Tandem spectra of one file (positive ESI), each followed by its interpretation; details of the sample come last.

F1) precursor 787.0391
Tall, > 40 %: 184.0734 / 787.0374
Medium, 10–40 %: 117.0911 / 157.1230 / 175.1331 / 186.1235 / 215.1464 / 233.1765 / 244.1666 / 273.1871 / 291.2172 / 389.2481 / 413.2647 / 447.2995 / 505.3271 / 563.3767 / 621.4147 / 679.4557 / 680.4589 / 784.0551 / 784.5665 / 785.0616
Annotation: By mass alone: 117.0911 C6H13O2+. Observed at 587 s.

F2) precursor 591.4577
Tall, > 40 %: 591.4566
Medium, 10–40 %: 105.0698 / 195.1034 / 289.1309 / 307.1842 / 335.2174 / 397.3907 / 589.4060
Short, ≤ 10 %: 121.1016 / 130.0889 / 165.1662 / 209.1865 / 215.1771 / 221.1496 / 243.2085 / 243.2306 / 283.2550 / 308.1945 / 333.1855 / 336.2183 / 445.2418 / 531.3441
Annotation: Ion formula probably C34H64NaO6+. Observed at 590 s.

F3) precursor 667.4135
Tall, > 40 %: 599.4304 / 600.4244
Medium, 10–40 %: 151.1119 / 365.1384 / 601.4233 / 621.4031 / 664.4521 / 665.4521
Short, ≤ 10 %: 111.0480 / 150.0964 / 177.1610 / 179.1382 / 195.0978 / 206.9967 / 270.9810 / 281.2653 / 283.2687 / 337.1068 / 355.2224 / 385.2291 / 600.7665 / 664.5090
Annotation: Ion formula probably C38H60NaO8+. A better scan would help confirm this. Observed at 591 s.

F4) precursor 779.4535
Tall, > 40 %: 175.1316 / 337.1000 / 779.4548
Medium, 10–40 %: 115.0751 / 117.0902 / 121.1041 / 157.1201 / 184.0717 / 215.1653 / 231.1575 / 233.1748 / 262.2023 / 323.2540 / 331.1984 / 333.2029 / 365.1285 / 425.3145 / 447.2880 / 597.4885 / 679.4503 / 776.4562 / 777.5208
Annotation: By mass alone: 115.0751 C6H11O2+. Observed at 592 s.

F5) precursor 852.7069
Tall, > 40 %: 283.2620 [C18H35O2+]
Medium, 10–40 %: 284.2662 / 852.7133 [precursor]
Short, ≤ 10 %: 119.0849 [C9H11+] / 145.0880 / 159.0996 / 183.2057 / 227.1305 / 233.1675 / 255.2340 / 293.2099 [C18H29O3+] / 309.2795 [C20H37O2+] / 407.3658 [C30H47+] / 415.3370 / 507.3729 / 565.4305 / 603.3294 / 610.4541 / 615.3467 / 683.4386 / 849.6762 / 850.6243
Annotation: Ion formula probably C54H94NO6+. Observed at 593 s.

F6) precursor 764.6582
Tall, > 40 %: 283.2610 [C18H35O2+]
Medium, 10–40 %: 184.0737 / 284.2637 / 337.1026 / 365.1368
Short, ≤ 10 %: 87.0443 [C4H7O2+] / 99.0790 / 133.0862 / 157.1203 / 175.1306 / 185.0763 / 203.1277 [C10H19O4+] / 233.1774 / 261.1731 / 331.2231 / 338.1115 / 621.4086 / 659.3306 / 761.5267 / 761.5740 / 762.5149 / 762.5721
Annotation: Ion formula probably C43H90NO9+. A better scan would help confirm this. Confidence 0.72. Observed at 597 s.
Possible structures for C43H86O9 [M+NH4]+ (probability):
0.34 CCCCCCCCCCCCCCCC(=O)OCCOCCOCCOCCOCCOCCOCCOCCCCCCCCCCCCC
0.66 not listed

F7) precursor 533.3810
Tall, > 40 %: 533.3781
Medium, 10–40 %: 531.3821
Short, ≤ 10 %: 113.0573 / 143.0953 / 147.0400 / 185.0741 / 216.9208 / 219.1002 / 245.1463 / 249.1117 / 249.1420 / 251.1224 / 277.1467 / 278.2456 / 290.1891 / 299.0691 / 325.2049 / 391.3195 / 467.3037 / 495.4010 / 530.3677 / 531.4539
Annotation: Ion formula probably C30H54NaO6+. Another ion of the same compound would help confirm this. Observed at 598 s.

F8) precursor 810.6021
Tall, > 40 %: 117.0900 [C6H13O2+] / 175.1318 [C9H19O3+] / 215.1458 / 233.1729 [C12H25O4+] / 283.2633 [C18H35O2+] / 291.2159 [C15H31O5+] / 447.2918 / 505.3345 / 563.3755 / 808.6818
Medium, 10–40 %: 157.1218 [C9H17O2+] / 186.1236 / 244.1646 / 273.1867 / 302.2079 / 349.2604 [C21H35NO3+•] / 389.2521 / 407.2994 / 621.4149 [C35H60NO6P+•] / 679.4577 [C38H66NO7P+•] / 808.5798 / 810.5994 [precursor]
Annotation: Tentatively the lipid PC 38:4 (C46H84NO8P, [M+H]+). A better scan would help confirm this. Confidence 0.68. Observed at 599 s.

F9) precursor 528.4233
Tall, > 40 %: 167.1069 [C10H15O2+] / 209.1171 [C12H17O3+]
Medium, 10–40 %: 119.0874 / 120.0919 / 131.0865 / 135.1180 / 139.1102 / 149.0925 / 151.1188 / 163.1124 / 191.1048 / 210.1205 / 493.3867 [C30H53O5+ loss of H2O + NH3]
Short, ≤ 10 %: 99.0467 / 165.1208 / 185.1106 / 187.0369 / 228.1318 / 267.2716 / 384.2825 / 496.4077 / 526.4218
Annotation: Ion formula probably C30H58NO6+. Confidence 0.55. Observed at 599 s.

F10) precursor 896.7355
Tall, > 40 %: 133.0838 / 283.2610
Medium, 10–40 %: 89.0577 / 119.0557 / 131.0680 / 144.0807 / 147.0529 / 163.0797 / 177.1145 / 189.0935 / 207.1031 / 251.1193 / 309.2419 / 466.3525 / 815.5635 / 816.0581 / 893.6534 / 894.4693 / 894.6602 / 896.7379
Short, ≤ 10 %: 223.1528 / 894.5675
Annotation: By mass alone: 144.0807 C10H10N+. Observed at 600 s.

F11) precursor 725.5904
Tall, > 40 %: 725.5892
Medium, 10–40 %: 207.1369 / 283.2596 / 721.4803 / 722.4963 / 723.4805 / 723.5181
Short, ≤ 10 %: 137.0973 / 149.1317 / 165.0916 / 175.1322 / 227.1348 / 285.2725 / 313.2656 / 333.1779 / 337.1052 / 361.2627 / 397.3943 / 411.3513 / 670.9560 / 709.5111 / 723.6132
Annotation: By mass alone: 149.1317 C11H17+. Observed at 604 s.

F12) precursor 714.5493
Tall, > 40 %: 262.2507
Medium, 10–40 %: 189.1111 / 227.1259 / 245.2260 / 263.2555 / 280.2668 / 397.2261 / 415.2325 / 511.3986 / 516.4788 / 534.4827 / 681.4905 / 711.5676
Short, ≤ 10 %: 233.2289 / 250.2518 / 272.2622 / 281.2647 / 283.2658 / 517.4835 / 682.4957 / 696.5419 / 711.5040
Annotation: Composition C40H76NO9+; not identified further. A better scan would help confirm this. Observed at 605 s.

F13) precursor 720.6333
Tall, > 40 %: 283.2610 [C18H35O2+]
Medium, 10–40 %: 284.2634 / 717.4948
Short, ≤ 10 %: 95.0849 [C7H11+] / 107.0844 [C8H11+] / 109.1003 / 133.0837 / 183.1022 / 186.1216 / 199.1417 / 227.1232 / 233.1764 / 284.3237 / 293.2153 / 296.1633 / 355.2652 / 364.2666 / 383.2382 / 412.2908 / 562.4015 / 718.4916 / 718.5874
Annotation: [M+NH4]+ of C41H82O8; a weak lead is CCCCCCCCCCCCCCCC(=O)OCCOCCOCCOCCOCCOCCOCCCCCCCCCCCCC or something close to it. A better scan would help confirm this. Confidence 0.59. Observed at 606 s.
Possible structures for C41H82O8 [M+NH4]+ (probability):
0.59 CCCCCCCCCCCCCCCC(=O)OCCOCCOCCOCCOCCOCCOCCCCCCCCCCCCC
0.41 not listed

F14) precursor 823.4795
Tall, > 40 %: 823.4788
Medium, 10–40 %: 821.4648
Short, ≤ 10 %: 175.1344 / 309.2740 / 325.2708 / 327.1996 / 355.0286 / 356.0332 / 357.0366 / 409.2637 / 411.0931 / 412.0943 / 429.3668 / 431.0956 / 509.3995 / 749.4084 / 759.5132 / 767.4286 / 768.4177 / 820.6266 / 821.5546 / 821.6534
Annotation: Ion formula probably C42H72NaO14+. A better scan would help confirm this. Observed at 607 s.

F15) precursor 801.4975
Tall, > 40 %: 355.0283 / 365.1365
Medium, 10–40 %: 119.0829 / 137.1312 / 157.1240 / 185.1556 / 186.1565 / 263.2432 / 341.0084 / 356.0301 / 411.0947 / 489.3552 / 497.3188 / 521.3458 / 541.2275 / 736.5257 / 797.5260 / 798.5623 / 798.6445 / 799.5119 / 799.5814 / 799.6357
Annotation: Ion formula probably C42H73O14+. Observed at 609 s.

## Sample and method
Species: Homo sapiens
Acquired on: maXis
Study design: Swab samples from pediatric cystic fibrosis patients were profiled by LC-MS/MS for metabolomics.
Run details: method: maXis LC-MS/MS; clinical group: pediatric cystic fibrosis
Study: Pediatric CF samples
